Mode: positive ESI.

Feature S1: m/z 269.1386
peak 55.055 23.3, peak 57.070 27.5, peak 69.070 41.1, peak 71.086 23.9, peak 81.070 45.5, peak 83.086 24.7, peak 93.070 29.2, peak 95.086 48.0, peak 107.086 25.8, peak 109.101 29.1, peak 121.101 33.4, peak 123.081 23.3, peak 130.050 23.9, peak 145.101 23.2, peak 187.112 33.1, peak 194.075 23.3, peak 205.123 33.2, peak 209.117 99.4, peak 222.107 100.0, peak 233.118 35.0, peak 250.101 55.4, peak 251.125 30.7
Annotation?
Composition C14H21O5+; not identified further. (p = 0.91). Elutes at 0.3 min.
Peaks: 233.118 = C14H17O3+; 209.117 = C12H17O3+; 205.123 = C13H17O2+; 187.112 = C13H15O+; 145.101 = C11H13+; 123.081 = C8H11O+; 121.101 = C9H13+; 109.101 = C8H13+; 107.086 = C8H11+; 95.086 = C7H11+; 93.070 = C7H9+; 83.086 = C6H11+; 81.070 = C6H9+; 71.086 = C5H11+; 69.070 = C5H9+; 57.070 = C4H9+; 55.055 = C4H7+

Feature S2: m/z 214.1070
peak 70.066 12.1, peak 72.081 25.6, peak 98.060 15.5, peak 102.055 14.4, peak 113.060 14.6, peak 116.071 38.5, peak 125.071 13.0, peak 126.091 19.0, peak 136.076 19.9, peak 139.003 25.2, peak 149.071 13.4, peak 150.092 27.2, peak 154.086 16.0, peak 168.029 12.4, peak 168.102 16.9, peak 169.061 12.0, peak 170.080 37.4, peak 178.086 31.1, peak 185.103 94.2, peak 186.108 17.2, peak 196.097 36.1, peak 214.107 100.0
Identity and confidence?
Likely formula C10H15NO4 ([M+H]+, ion C10H16NO4+). (p = 0.83). Elutes at 0.6 min.
Peaks: 214.107 = C10H16NO4+ precursor; 196.097 = C10H14NO3+; 178.086 = C10H12NO2+; 168.102 = C9H14NO2+; 154.086 = C8H12NO2+; 150.092 = C9H12NO+; 136.076 = C8H10NO+; 126.091 = C7H12NO+; 116.071 = C5H10NO2+; 113.060 = C6H9O2+; 102.055 = C4H8NO2+; 98.060 = C5H8NO+; 72.081 = C4H10N+; 70.066 = C4H8N+

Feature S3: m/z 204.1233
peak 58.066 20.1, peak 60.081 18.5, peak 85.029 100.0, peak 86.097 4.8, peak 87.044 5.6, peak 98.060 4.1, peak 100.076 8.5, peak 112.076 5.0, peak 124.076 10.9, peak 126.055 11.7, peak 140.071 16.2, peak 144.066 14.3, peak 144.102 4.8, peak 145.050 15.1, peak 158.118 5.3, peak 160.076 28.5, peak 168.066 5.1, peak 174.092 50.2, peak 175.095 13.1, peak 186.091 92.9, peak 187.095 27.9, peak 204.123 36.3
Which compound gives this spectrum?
Composition C9H18NO4+; not identified further. Elutes at 0.6 min.

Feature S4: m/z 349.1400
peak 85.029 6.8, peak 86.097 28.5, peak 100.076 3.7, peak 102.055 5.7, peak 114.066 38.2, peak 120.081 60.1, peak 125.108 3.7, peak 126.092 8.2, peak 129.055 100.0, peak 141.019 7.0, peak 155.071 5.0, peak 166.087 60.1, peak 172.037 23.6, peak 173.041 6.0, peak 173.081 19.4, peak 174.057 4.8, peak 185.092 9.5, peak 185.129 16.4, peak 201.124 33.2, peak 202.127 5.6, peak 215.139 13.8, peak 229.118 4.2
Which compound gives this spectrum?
Tentative composition C17H21N2O6+. (p = 0.54). Elutes at 0.6 min.
Peaks: 229.118 = C10H17N2O4+; 201.124 = C9H17N2O3+; 185.129 = C9H17N2O2+; 185.092 = C8H13N2O3+; 173.081 = C8H13O4+; 172.037 = C7H8O5+•; 166.087 = C9H12NO2+; 155.071 = C8H11O3+; 141.019 = C6H5O4+; 129.055 = C6H9O3+; 126.092 = C7H12NO+; 120.081 = C8H10N+; 102.055 = C4H8NO2+; 86.097 = C5H12N+; 85.029 = C4H5O2+

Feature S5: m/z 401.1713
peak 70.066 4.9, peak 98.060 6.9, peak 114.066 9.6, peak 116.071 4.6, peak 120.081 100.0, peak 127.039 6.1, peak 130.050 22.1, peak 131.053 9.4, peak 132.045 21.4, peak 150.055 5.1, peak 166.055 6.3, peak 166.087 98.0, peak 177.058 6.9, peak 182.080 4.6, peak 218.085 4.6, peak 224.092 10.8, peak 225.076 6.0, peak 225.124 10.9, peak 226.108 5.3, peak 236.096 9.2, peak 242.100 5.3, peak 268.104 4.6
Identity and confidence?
Likely formula C21H24N2O6 ([M+H]+, ion C21H25N2O6+). (p = 0.81). Elutes at 0.6 min.
Peaks: 226.108 = C11H16NO4+; 225.124 = C11H17N2O3+; 225.076 = C11H13O5+; 224.092 = C11H14NO4+; 166.087 = C9H12NO2+; 150.055 = C8H8NO2+; 132.045 = C8H6NO+; 130.050 = C5H8NO3+; 127.039 = C6H7O3+; 120.081 = C8H10N+; 116.071 = C5H10NO2+; 98.060 = C5H8NO+; 70.066 = C4H8N+

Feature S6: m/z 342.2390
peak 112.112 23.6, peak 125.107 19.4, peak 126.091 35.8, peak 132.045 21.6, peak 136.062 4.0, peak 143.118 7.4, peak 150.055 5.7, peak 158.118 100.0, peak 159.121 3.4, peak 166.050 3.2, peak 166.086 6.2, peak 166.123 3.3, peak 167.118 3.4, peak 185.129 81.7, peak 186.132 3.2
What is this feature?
Low-mass fragments fit 125.107 C7H13N2+, 112.112 C7H14N+. Candidate ion formulas, none certain: C17H32N3O4+ (score 0.37, explains 89%). Elutes at 0.6 min.

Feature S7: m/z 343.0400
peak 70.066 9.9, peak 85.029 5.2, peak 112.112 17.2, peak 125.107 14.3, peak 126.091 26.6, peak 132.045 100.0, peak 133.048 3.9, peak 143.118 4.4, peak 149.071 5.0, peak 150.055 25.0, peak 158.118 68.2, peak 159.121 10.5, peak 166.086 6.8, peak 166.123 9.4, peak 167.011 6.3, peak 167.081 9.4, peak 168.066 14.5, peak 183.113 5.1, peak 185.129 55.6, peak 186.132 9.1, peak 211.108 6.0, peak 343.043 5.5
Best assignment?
Low-mass fragments fit 125.107 C7H13N2+, 112.112 C7H14N+, 85.029 C4H5O2+, 70.066 C4H8N+. Elutes at 0.7 min.

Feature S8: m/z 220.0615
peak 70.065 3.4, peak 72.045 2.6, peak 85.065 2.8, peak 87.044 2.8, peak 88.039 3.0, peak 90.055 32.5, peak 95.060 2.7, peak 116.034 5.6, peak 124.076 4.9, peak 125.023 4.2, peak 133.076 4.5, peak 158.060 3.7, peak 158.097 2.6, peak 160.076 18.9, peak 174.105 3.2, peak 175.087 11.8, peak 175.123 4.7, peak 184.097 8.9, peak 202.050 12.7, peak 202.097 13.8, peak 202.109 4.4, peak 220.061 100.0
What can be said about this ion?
Precursor loses H2O to 202.050. Low-mass fragments fit 88.039 C3H6NO2+, 87.044 C4H7O2+, 72.045 C3H6NO+. Elutes at 0.7 min.

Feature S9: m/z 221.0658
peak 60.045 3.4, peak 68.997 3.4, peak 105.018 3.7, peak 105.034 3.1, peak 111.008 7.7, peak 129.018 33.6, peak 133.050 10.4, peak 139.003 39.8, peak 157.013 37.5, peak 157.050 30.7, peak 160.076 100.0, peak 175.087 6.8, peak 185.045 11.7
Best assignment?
Likely formula C8H12O7 ([M+H]+, ion C8H13O7+). (p = 0.81). Elutes at 0.9 min.
Possible structures for C8H12O7 [M+H]+ (probability): Citronensauredimethylester, COC(=O)CC(O)(CC(=O)OC)C(=O)O (0.04); 2-(2-ethoxy-2-oxoethyl)-2-hydroxybutanedioic acid, CCOC(=O)CC(O)(CC(=O)O)C(=O)O (0.04); 3-ethoxycarbonyl-3-hydroxypentanedioic acid, CCOC(=O)C(O)(CC(=O)O)CC(=O)O (0.03); not listed (0.89)
Peaks: 185.045 = C8H9O5+; 157.050 = C7H9O4+; 157.013 = C6H5O5+; 133.050 = C5H9O4+; 129.018 = C5H5O4+; 111.008 = C5H3O3+

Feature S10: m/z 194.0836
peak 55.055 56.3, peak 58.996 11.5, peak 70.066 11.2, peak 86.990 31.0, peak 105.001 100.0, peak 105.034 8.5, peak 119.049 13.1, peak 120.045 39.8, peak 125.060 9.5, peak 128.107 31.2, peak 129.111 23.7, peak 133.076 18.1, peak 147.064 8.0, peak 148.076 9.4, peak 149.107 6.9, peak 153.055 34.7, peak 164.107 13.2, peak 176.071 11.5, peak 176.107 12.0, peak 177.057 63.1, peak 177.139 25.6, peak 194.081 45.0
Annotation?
Tentative composition C7H16NO3S+. (p = 0.63). Elutes at 1.0 min.
Peaks: 177.057 = C7H13O3S+; 128.107 = C7H14NO+; 125.060 = C7H9O2+; 105.034 = C7H5O+; 105.001 = C3H5O2S+; 86.990 = C3H3OS+; 70.066 = C4H8N+; 58.996 = C2H3S+; 55.055 = C4H7+

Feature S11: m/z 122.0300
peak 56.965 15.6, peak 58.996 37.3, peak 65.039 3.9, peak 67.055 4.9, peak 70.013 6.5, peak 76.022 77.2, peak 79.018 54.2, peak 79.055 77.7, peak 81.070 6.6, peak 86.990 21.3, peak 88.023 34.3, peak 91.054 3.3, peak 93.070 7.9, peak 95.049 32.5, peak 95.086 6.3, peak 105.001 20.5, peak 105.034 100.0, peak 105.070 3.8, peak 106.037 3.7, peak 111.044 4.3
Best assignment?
Unknown. Elutes at 1.2 min.

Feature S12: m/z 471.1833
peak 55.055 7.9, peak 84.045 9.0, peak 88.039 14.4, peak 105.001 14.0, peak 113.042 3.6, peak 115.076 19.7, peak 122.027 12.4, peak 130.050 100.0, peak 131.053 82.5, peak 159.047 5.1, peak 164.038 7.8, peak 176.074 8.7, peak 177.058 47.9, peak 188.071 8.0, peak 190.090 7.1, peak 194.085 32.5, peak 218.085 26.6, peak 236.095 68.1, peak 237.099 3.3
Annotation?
Likely formula C9H17NO4S ([2M+H]+, ion C18H35N2O8S2+). Class: Carboxylic acids and derivatives. This ion alone may not settle the call. (p = 0.88). Elutes at 1.2 min.
Peaks: 236.095 = C9H18NO4S+; 218.085 = C9H16NO3S+; 194.085 = C7H16NO3S+; 190.090 = C8H16NO2S+; 188.071 = C11H10NO2+; 177.058 = C7H13O3S+; 176.074 = C7H14NO2S+; 164.038 = C5H10NO3S+; 159.047 = C7H11O2S+; 131.053 = C6H11OS+; 130.050 = C5H8NO3+; 122.027 = C3H8NO2S+; 115.076 = C6H11O2+; 105.001 = C3H5O2S+; 88.039 = C3H6NO2+; 84.045 = C4H6NO+; 55.055 = C4H7+

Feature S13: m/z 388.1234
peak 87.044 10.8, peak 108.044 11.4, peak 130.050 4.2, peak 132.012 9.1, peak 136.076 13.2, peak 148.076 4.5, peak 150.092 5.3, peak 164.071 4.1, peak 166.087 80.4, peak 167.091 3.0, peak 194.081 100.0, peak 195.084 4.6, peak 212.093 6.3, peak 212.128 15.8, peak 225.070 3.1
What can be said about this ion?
Likely formula C16H21NO10 ([M+H]+, ion C16H22NO10+). (p = 0.84). Elutes at 1.3 min.
Peaks: 212.128 = C11H18NO3+; 212.093 = C10H14NO4+; 194.081 = C10H12NO3+; 166.087 = C9H12NO2+; 164.071 = C9H10NO2+; 150.092 = C9H12NO+; 148.076 = C9H10NO+; 136.076 = C8H10NO+; 130.050 = C5H8NO3+; 108.044 = C6H6NO+; 87.044 = C4H7O2+

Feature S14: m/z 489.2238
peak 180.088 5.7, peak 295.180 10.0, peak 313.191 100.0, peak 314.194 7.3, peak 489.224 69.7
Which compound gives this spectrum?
Precursor loses C6H8O6 to 313.191. Candidate ion formulas, none certain: C26H37N2O3S2+ (score 0.08, explains 100%). Elutes at 1.3 min.

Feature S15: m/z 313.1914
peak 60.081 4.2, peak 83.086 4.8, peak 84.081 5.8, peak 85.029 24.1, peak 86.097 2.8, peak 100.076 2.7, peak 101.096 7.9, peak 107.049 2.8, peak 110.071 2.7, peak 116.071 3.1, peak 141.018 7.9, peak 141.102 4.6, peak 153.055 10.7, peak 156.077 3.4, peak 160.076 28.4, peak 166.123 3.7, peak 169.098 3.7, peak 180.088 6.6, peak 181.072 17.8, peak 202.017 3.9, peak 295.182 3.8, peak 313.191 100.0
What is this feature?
Tentative composition C19H25N2O2+. (p = 0.59). Elutes at 1.4 min.
Peaks: 313.191 = C19H25N2O2+ precursor; 295.182 = C19H23N2O+; 169.098 = C8H13N2O2+; 166.123 = C10H16NO+; 160.076 = C10H10NO+; 141.102 = C7H13N2O+; 116.071 = C5H10NO2+; 107.049 = C7H7O+; 101.096 = C6H13O+; 100.076 = C5H10NO+; 86.097 = C5H12N+; 85.029 = C4H5O2+; 84.081 = C5H10N+; 83.086 = C6H11+; 60.081 = C3H10N+

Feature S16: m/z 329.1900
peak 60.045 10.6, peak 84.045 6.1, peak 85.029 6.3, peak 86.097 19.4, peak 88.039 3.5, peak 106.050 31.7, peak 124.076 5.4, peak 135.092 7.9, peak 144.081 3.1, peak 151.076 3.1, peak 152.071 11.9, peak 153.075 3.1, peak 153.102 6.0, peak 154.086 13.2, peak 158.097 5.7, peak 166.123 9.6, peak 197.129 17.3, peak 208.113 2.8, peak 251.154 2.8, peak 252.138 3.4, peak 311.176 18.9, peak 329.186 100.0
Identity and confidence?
Low-mass fragments fit 135.092 C8H11N2+, 106.050 C3H8NO3+, 88.039 C3H6NO2+, 86.097 C5H12N+, 85.029 C4H5O2+, 84.045 C4H6NO+, 60.045 C2H6NO+. Often a marker: 86.097 (leucine or isoleucine immonium), 84.045 (glutamate or glutamine fragment); isomers are possible. Elutes at 1.4 min.

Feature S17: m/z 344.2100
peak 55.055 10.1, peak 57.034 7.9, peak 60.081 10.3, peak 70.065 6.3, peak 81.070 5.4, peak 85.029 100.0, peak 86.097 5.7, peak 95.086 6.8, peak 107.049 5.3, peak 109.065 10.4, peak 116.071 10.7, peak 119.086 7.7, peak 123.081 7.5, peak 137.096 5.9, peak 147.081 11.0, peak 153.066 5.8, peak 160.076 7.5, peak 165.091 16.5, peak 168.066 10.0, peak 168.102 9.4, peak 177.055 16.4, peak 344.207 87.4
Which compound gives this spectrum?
Low-mass fragments fit 119.086 C9H11+, 116.071 C5H10NO2+, 95.086 C7H11+, 86.097 C5H12N+, 85.029 C4H5O2+, 81.070 C6H9+, 70.065 C4H8N+, 60.081 C3H10N+, 57.034 C3H5O+, 55.055 C4H7+. Often a marker: 85.029 (the acylcarnitine marker); isomers are possible. Elutes at 1.5 min.

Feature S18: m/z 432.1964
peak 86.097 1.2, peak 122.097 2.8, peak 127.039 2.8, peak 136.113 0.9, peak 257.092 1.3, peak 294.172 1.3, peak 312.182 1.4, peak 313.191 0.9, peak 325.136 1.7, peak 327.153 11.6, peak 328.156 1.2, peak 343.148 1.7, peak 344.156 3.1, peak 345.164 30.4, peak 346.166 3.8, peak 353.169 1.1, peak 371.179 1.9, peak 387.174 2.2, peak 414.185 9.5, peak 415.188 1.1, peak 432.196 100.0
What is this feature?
Precursor loses H2O to 414.185. Low-mass fragments fit 122.097 C8H12N+. Candidate ion formulas, none certain: C22H30N3O4S+ (score 0.40, explains 97%). Elutes at 1.6 min.

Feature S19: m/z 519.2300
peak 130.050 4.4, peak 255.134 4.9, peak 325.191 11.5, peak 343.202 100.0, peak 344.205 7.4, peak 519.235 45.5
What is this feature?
Candidate ion formulas, none certain: C21H35N4O11+ (score 0.09, explains 100%). Elutes at 1.6 min.

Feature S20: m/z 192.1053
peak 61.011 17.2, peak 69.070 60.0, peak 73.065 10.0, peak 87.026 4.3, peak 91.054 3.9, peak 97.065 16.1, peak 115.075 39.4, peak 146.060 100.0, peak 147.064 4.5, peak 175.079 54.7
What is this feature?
Composition C8H18NO2S+; not identified further. (p = 1.00). Elutes at 1.6 min.
Peaks: 175.079 = C8H15O2S+; 115.075 = C6H11O2+; 97.065 = C6H9O+; 87.026 = C4H7S+; 73.065 = C4H9O+; 69.070 = C5H9+; 61.011 = C2H5S+

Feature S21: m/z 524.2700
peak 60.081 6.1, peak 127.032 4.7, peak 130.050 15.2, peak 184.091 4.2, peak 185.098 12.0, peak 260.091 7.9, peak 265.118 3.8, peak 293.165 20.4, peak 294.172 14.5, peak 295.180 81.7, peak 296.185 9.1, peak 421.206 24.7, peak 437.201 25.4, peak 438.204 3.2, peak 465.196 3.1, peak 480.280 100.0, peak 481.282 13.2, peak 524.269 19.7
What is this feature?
Precursor loses CO2 to 480.280. Low-mass fragments fit 130.050 C5H8NO3+, 60.081 C3H10N+. Elutes at 1.7 min.

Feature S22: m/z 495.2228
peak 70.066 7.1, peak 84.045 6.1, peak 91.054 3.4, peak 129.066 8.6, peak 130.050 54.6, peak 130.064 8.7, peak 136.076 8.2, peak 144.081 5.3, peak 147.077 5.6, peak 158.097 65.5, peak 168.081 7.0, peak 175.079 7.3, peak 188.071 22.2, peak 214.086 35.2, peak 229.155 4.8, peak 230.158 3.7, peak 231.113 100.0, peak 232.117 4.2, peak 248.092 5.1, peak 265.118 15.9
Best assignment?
Low-mass fragments fit 158.097 C11H12N+, 147.077 C5H11N2O3+, 144.081 C10H10N+, 130.064 C9H8N+, 130.050 C5H8NO3+, 129.066 C5H9N2O2+, 84.045 C4H6NO+, 70.066 C4H8N+. Elutes at 1.8 min.

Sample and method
Organism: Homo sapiens
Instrument: Q Exactive
Preparation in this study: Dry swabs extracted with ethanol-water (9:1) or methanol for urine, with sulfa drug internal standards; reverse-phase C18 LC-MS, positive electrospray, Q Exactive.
Material: urine
Extract: methanol
Method: C18 positive ESI, Q Exactive
Clinical group: healthy
Dataset: Amerindians UrbanizationGradient
Accession: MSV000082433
